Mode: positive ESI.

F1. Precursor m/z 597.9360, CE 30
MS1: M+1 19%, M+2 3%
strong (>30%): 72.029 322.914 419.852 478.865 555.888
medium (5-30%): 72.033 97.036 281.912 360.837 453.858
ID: Reads as inorganic or metal-containing ion. (p = 0.80). Eluted at 462 s.

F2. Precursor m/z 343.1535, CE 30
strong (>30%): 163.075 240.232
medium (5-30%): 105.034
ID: Best ion formula, uncertain: C20H23O5+. Some main peaks are unassigned, so the spectrum may be mixed. The spectrum may be mixed. Eluted at 462 s.

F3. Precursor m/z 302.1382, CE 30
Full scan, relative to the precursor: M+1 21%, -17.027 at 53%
strong (>30%): 105.034 [C7H5O+ benzoyl] 163.075 [C10H11O2+]
medium (5-30%): 57.071 [C4H9+] 120.066
weak (<5%): 74.060 183.102 241.235
ID: [M+NH4]+ of C17H16O4, probably CC(COC(=O)c1ccccc1)OC(=O)c1ccccc1. Likely class: Benzene and substituted derivatives. (p = 0.79). Eluted at 463 s.
Ranked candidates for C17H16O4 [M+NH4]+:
CC(COC(=O)c1ccccc1)OC(=O)c1ccccc1, p=0.79
none of these, p=0.21

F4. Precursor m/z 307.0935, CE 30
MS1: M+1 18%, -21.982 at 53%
strong (>30%): 59.050 [C3H7O+] 163.075 [C10H11O2+] 307.093 [precursor]
medium (5-30%): 57.071 [C4H9+] 89.060 97.038 105.034 [C7H5O+ benzoyl] 115.112 117.091 125.058 [C5H10NaO2+]
ID: [M+Na]+ of C17H16O4, probably CC(COC(=O)c1ccccc1)OC(=O)c1ccccc1. Likely class: Benzene and substituted derivatives. This ion alone may not settle the call. (p = 0.74). Eluted at 463 s.

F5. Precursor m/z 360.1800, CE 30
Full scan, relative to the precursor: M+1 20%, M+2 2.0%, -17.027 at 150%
strong (>30%): 105.034 [C7H5O+] 163.075 [C10H11O2+]
medium (5-30%): 71.938 88.112 104.993 114.072
weak (<5%): 57.071 [C4H9+] 71.934 97.036
ID: Best ion formula, uncertain: C20H26NO5+. (p = 0.66). Eluted at 464 s.
Ranked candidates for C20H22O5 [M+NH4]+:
Di(propylene glycol) dibenzoate, CC(COCC(C)OC(=O)c1ccccc1)OC(=O)c1ccccc1, p=0.13
2-(2-benzoyloxypropoxy)propyl benzoate, CC(COC(=O)c1ccccc1)OCC(C)OC(=O)c1ccccc1, p=0.08
none of these, p=0.79

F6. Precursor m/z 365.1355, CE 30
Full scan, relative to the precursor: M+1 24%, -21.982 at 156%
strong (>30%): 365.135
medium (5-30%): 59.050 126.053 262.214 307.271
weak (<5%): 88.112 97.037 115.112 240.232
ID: Best ion formula, uncertain: C20H22NaO5+. This ion alone may not settle the call. Eluted at 464 s.

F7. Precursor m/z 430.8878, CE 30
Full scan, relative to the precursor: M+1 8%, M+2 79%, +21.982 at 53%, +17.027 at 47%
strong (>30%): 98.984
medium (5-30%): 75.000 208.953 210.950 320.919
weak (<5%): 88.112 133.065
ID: [M+H]+ of C9H15Cl6O4P, probably Tris(1,3-dichloro-2-propyl) phosphate, O=P(OC(CCl)CCl)(OC(CCl)CCl)OC(CCl)CCl. The selected precursor is its M+2 isotope peak. (p = 0.74). Eluted at 466 s.

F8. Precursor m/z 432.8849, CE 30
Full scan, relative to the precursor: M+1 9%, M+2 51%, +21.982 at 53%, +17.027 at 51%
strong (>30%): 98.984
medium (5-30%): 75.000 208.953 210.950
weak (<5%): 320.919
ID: Reads as inorganic or metal-containing ion. (p = 0.80). Eluted at 467 s.

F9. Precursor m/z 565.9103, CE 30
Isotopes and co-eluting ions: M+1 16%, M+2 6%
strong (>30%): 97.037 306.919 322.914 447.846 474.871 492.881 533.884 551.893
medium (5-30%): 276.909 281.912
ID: Reads as inorganic or metal-containing ion. (p = 0.80). Eluted at 467 s.

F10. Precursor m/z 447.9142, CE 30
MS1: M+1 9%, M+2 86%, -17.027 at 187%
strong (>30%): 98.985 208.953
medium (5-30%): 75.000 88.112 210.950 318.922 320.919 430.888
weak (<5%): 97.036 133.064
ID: Best ion formula, uncertain: C9H19Cl6NO4P+. The selected precursor is its M+2 isotope peak. Eluted at 468 s.

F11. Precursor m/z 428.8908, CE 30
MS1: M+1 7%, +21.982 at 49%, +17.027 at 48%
strong (>30%): 98.985
medium (5-30%): 75.000 208.953 [C3H8Cl2O4P+] 318.921
ID: [M+H]+ of C9H15Cl6O4P, probably Tris(1,3-dichloro-2-propyl) phosphate, O=P(OC(CCl)CCl)(OC(CCl)CCl)OC(CCl)CCl. Likely class: Organic phosphoric acids and derivatives. (p = 0.79). Eluted at 469 s.
Ranked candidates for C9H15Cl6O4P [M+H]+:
Tris(1,3-dichloro-2-propyl) phosphate, O=P(OC(CCl)CCl)(OC(CCl)CCl)OC(CCl)CCl, p=0.79
none of these, p=0.21

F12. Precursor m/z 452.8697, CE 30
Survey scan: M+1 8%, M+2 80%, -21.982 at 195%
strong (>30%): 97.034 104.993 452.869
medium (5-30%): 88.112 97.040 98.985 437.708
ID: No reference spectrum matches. No confident formula. Low-mass fragments fit 97.040 C4H5N2O+, 88.112 C5H14N+. Eluted at 470 s.

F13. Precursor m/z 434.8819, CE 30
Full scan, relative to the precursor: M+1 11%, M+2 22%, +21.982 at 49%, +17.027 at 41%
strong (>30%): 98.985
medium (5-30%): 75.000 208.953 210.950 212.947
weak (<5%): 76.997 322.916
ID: Reads as inorganic or metal-containing ion. (p = 0.80). Eluted at 471 s.

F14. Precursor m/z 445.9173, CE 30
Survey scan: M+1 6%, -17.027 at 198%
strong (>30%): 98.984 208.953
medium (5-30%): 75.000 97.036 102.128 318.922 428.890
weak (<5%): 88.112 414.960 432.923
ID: [M+NH4]+ of C9H15Cl6O4P, probably Tris(1,3-dichloro-2-propyl) phosphate, O=P(OC(CCl)CCl)(OC(CCl)CCl)OC(CCl)CCl. (p = 0.73). Eluted at 471 s.
Ranked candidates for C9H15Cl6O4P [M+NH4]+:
Tris(1,3-dichloro-2-propyl) phosphate, O=P(OC(CCl)CCl)(OC(CCl)CCl)OC(CCl)CCl, p=0.73
tris(2,3-dichloropropyl) phosphate, O=P(OCC(Cl)CCl)(OCC(Cl)CCl)OCC(Cl)CCl, p=0.07
tris(1,1-dichloropropan-2-yl) phosphate, CC(OP(=O)(OC(C)C(Cl)Cl)OC(C)C(Cl)Cl)C(Cl)Cl, p=0.03
none of these, p=0.17

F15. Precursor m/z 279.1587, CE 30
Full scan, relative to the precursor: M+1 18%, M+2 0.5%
strong (>30%): 149.023 [C8H5O3+]
medium (5-30%): 57.071 [C4H9+] 104.993
ID: [M+H]+ of C16H22O4; a weak lead is Dibutyl phthalate, CCCCOC(=O)c1ccccc1C(=O)OCCCC or something close to it. Likely class: Benzene and substituted derivatives. (p = 0.52). Eluted at 471 s.
Ranked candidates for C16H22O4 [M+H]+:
Dibutyl phthalate, CCCCOC(=O)c1ccccc1C(=O)OCCCC, p=0.52
Diisobutyl phthalate, CC(C)COC(=O)c1ccccc1C(=O)OCC(C)C, p=0.15
none of these, p=0.33

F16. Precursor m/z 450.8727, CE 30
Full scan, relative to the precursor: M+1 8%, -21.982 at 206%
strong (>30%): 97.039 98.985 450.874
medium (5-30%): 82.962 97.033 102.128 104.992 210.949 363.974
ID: Composition C9H15Cl6NaO4P+; not identified further. This ion alone may not settle the call. Eluted at 471 s.

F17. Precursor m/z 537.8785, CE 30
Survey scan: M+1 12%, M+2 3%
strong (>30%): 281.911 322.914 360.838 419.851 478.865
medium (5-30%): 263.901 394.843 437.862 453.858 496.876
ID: Reads as inorganic or metal-containing ion. (p = 0.80). Eluted at 472 s.

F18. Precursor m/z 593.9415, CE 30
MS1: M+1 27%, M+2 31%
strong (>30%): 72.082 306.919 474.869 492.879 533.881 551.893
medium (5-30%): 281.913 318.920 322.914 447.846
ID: Reads as inorganic or metal-containing ion. (p = 0.80). Eluted at 472 s.

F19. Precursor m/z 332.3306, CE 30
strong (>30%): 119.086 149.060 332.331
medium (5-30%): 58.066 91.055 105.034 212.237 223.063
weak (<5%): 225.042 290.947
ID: Composition C23H42N+; not identified further. The spectrum may be mixed. Eluted at 472 s.

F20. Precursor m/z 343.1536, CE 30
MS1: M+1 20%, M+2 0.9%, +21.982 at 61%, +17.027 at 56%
strong (>30%): 105.034 [C7H5O+] 163.075 [C10H11O2+]
medium (5-30%): 240.232
ID: Likely Di(propylene glycol) dibenzoate, CC(COCC(C)OC(=O)c1ccccc1)OC(=O)c1ccccc1 or a close isomer (C20H22O5, [M+H]+). (p = 0.83). Eluted at 473 s.
Ranked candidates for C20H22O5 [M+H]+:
Di(propylene glycol) dibenzoate, CC(COCC(C)OC(=O)c1ccccc1)OC(=O)c1ccccc1, p=0.30
2-(2-benzoyloxypropoxy)propyl benzoate, CC(COC(=O)c1ccccc1)OCC(C)OC(=O)c1ccccc1, p=0.11
3-(3-benzoyloxypropoxy)propyl benzoate, O=C(OCCCOCCCOC(=O)c1ccccc1)c1ccccc1, p=0.10
2-(1-benzoyloxypropan-2-yloxy)propyl benzoate, CC(COC(=O)c1ccccc1)OC(C)COC(=O)c1ccccc1, p=0.09
none of these, p=0.40

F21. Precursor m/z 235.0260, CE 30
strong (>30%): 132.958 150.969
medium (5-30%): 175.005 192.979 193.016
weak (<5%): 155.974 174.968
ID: Reads as inorganic or metal-containing ion. (p = 0.80) The spectrum may be mixed. Eluted at 473 s.

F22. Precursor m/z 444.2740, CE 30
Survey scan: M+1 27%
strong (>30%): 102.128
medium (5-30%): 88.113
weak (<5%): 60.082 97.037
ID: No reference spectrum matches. Formula candidates: C26H38NO5+ (score 0.82, explains 64%). If C26H38NO5+: fragment formulas: 102.128 C6H16N+, 88.113 C5H14N+. Eluted at 474 s.

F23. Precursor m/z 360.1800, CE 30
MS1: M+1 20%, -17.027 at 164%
strong (>30%): 105.034 [C7H5O+] 163.075 [C10H11O2+]
ID: [M+NH4]+ of C20H22O5; a weak lead is Di(propylene glycol) dibenzoate, CC(COCC(C)OC(=O)c1ccccc1)OC(=O)c1ccccc1 or something close to it. (p = 0.60). Eluted at 475 s.
Ranked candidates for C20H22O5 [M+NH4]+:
Di(propylene glycol) dibenzoate, CC(COCC(C)OC(=O)c1ccccc1)OC(=O)c1ccccc1, p=0.34
2-(2-benzoyloxypropoxy)propyl benzoate, CC(COC(=O)c1ccccc1)OCC(C)OC(=O)c1ccccc1, p=0.16
3-(3-benzoyloxypropoxy)propyl benzoate, O=C(OCCCOCCCOC(=O)c1ccccc1)c1ccccc1, p=0.08
2-(1-benzoyloxypropan-2-yloxy)propyl benzoate, CC(COC(=O)c1ccccc1)OC(C)COC(=O)c1ccccc1, p=0.03
none of these, p=0.39

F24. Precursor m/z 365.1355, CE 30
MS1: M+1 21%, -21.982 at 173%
strong (>30%): 365.135 [precursor]
weak (<5%): 57.071 [C4H9+] 59.050 [C3H7O+] 88.113 97.034 97.040 243.098 262.214
ID: [M+Na]+ of C20H22O5; a weak lead is Di(propylene glycol) dibenzoate, CC(COCC(C)OC(=O)c1ccccc1)OC(=O)c1ccccc1 or something close to it. This ion alone may not settle the call. (p = 0.63). Eluted at 475 s.

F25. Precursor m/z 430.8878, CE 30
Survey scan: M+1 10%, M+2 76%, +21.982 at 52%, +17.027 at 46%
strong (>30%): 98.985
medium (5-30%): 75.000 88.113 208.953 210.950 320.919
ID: Composition C9H16Cl6O4P+; not identified further. The selected precursor is its M+2 isotope peak. Eluted at 476 s.

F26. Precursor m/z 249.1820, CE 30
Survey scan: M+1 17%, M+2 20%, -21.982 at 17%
strong (>30%): 249.182 [precursor]
medium (5-30%): 59.050 [C3H7O+]
weak (<5%): 57.071 [C4H9+] 107.086 [C8H11+] 109.101 [C8H13+] 115.076 [C6H11O2+] 189.164 [C14H21+] 193.122 203.179 231.174
ID: Best ion formula, uncertain: C14H26NaO2+. This ion alone may not settle the call. (p = 0.79). Eluted at 477 s.

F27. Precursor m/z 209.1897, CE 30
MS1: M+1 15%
strong (>30%): 209.190 [precursor]
medium (5-30%): 57.071 [C4H9+] 83.086 [C6H11+] 95.086 [C7H11+] 107.086 [C8H11+] 109.101 [C8H13+] 125.096 [C8H13O+] 135.117 [C10H15+] 149.023 153.127 [C10H17O+]
ID: Composition C14H25O+; not identified further. (p = 1.00). Eluted at 477 s.
Ranked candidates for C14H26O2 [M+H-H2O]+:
2,4,7,9-Tetramethyl-5-decyne-4,7-diol, CC(C)CC(C)(O)C#CC(C)(O)CC(C)C, p=0.30
none of these, p=0.70

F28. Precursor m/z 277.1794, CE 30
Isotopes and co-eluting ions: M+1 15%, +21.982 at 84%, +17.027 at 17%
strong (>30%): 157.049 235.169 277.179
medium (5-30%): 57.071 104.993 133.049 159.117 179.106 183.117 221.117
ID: Composition C17H25O3+; not identified further. A better scan would help confirm this. Eluted at 481 s.

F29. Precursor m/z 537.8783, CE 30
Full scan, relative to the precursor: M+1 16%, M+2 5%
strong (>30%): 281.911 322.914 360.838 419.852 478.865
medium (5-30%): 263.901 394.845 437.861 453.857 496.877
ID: Reads as inorganic or metal-containing ion. (p = 0.80). Eluted at 483 s.

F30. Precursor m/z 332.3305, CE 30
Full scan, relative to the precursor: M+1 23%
strong (>30%): 119.086 [C9H11+] 149.059 332.331 [precursor]
medium (5-30%): 58.066 [C3H8N+] 91.055 [C7H7+] 212.237 [C14H30N+] 240.268
weak (<5%): 105.034 223.063 225.043
ID: Likely Benzyl-dimethyl-tetradecylammonium, CCCCCCCCCCCCCC[N+](C)(C)Cc1ccccc1 or a close isomer (C23H42N, [M]+). (p = 0.78). Eluted at 483 s.
Ranked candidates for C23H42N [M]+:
Benzyl-dimethyl-tetradecylammonium, CCCCCCCCCCCCCC[N+](C)(C)Cc1ccccc1, p=0.78
dodecyl-dimethyl-(1-phenylpropan-2-yl)azanium, CCCCCCCCCCCC[N+](C)(C)C(C)Cc1ccccc1, p=0.03
none of these, p=0.19

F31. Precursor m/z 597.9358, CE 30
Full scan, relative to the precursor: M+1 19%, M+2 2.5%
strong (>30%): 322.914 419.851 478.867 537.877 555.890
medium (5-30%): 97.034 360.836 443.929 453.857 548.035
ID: Reads as inorganic or metal-containing ion. (p = 0.80). Eluted at 484 s.

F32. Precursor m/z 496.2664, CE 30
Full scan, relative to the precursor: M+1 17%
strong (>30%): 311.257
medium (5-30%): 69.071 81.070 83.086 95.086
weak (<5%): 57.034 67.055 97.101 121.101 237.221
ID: Composition C22H43NO9P+; not identified further. Eluted at 485 s.

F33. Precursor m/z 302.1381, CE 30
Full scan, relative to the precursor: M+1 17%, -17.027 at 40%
strong (>30%): 105.034 [C7H5O+ benzoyl] 163.075 [C10H11O2+]
weak (<5%): 88.076
ID: [M+NH4]+ of C17H16O4, probably CC(COC(=O)c1ccccc1)OC(=O)c1ccccc1. (p = 0.79). Eluted at 486 s.
Ranked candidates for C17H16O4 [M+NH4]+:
CC(COC(=O)c1ccccc1)OC(=O)c1ccccc1, p=0.79
none of these, p=0.21

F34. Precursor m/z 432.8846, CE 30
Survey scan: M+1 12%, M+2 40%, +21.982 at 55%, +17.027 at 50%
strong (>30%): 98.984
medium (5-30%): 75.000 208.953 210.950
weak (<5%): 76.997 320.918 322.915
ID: Reads as inorganic or metal-containing ion. (p = 0.80). Eluted at 488 s.

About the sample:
Source: Mus musculus
MS platform: Thermo Q Exactive Plus Orbitrap
Strain: N2A Piezo1 knockout cell line
Method: positive ionization, reversed phase lipidomics
Material: Neuro2A cells
Time: 48 hours after transfection
Run details: chromatography: Reversed phase; Agilent InfinityLab Poroshell 120 EC-C18 (100 x 3mm,2.7um)
Data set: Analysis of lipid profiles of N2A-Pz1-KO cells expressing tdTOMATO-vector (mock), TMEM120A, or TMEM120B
